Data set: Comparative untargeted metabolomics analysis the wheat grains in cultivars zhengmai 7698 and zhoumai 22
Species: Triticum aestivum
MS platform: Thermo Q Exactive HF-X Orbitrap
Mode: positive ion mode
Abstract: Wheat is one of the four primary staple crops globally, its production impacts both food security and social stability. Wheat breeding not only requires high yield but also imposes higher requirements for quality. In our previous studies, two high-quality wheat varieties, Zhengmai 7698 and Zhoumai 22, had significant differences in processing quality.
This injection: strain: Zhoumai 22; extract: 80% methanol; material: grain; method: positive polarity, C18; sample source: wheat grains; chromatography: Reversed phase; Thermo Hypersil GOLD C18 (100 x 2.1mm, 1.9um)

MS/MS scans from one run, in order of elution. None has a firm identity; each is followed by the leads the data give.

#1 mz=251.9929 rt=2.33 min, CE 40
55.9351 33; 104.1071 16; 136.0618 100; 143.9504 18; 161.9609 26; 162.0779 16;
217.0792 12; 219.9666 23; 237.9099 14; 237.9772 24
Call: Reads as inorganic or metal-containing ion. The spectrum may be mixed.

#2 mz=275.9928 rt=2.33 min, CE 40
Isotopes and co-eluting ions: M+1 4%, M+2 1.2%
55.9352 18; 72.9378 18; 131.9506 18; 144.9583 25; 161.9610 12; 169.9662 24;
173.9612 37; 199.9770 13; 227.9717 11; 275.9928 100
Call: Reads as inorganic or metal-containing ion.

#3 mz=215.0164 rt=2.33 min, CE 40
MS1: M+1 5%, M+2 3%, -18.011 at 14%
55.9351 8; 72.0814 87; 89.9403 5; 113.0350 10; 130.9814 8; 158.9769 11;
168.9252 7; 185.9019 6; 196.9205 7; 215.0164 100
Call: Composition C6H8NaO7+; not identified further. A better scan would help confirm this.

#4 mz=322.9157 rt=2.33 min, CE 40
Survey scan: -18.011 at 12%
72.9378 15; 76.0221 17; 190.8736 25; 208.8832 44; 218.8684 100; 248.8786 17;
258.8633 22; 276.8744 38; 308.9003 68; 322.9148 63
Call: Reads as inorganic or metal-containing ion.

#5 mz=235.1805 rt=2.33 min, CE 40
55.9351 12; 72.0814 25 C4H10N+ (loss of C10H13NO); 72.9376 12; 86.0969 100 C5H12N+ (loss of C9H11NO); 90.9482 10; 110.0715 9;
118.0865 26; 146.0595 9; 160.0757 18; 235.1800 38 C14H23N2O+ (precursor)
Call: Likely formula C14H22N2O ([M+H]+, ion C14H23N2O+). The spectrum may be mixed.

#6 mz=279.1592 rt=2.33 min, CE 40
84.0451 22; 84.9601 18; 85.0290 13 C4H5O2+ (loss of C12H18O2); 95.0857 12 C7H11+ (loss of C9H12O4); 130.0496 15; 149.0234 100 C8H5O3+ (loss of C8H18O);
216.8804 21; 216.9075 14; 236.9901 24; 251.0705 12
Call: Tentative composition C16H23O4+. The spectrum may be mixed.
Structure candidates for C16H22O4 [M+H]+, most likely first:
- 26% Dibutyl phthalate, CCCCOC(=O)c1ccccc1C(=O)OCCCC
- 5% Octyl hydrogen phthalate, CCCCCCCCOC(=O)c1ccccc1C(=O)O
- 4% Diisobutyl phthalate, CC(C)COC(=O)c1ccccc1C(=O)OCC(C)C
- 65% not listed

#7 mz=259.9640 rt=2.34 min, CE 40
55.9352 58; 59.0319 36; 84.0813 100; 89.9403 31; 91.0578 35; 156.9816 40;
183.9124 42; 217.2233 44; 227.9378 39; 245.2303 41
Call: Reads as iron adduct ion (FeC4H12O7S+). The spectrum may be mixed.

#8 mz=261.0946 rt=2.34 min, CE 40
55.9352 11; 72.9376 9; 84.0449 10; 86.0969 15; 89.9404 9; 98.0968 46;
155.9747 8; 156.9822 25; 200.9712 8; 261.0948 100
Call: Fragments with one fitting formula: 98.0968 C6H12N+, 86.0969 C5H12N+, 84.0449 C4H6NO+. Commonly read as 86.0969 (leucine or isoleucine immonium), 84.0449 (glutamate or glutamine fragment), though other structures fit. Formula: undetermined. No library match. The spectrum may be mixed.

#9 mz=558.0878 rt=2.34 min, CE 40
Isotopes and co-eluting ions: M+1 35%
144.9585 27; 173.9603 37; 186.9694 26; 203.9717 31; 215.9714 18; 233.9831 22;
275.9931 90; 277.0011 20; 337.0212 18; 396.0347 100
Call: Reads as inorganic or metal-containing ion.

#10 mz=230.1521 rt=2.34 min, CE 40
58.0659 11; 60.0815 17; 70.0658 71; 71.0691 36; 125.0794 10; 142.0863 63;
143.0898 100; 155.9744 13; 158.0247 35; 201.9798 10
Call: Fragments with one fitting formula: 70.0658 C4H8N+, 60.0815 C3H10N+, 58.0659 C3H8N+. Commonly read as 70.0658 (proline immonium), though other structures fit. Formula: undetermined. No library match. The spectrum may be mixed.

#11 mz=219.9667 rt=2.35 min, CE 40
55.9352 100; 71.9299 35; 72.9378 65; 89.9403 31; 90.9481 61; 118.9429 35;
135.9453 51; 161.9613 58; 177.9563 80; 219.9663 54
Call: Reads as inorganic or metal-containing ion. The spectrum may be mixed.

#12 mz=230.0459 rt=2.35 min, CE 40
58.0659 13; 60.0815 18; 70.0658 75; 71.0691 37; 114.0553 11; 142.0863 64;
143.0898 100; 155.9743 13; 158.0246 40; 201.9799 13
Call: Formula: undetermined. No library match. The spectrum may be mixed.

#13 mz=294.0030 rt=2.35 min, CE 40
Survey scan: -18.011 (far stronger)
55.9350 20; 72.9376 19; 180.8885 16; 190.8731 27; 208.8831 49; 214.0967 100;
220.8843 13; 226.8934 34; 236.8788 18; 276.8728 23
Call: Reads as inorganic or metal-containing ion.

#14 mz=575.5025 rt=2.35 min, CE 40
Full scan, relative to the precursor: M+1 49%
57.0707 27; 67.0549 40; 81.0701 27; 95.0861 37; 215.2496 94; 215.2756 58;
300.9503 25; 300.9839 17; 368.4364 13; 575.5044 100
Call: Fragments with one fitting formula: 95.0861 C7H11+, 81.0701 C6H9+, 67.0549 C5H7+. Formula: undetermined. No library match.

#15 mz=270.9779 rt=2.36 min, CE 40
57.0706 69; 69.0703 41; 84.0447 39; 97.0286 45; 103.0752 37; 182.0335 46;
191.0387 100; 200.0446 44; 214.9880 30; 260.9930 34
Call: Fragments with one fitting formula: 69.0703 C5H9+. Formula: undetermined. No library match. The spectrum may be mixed.
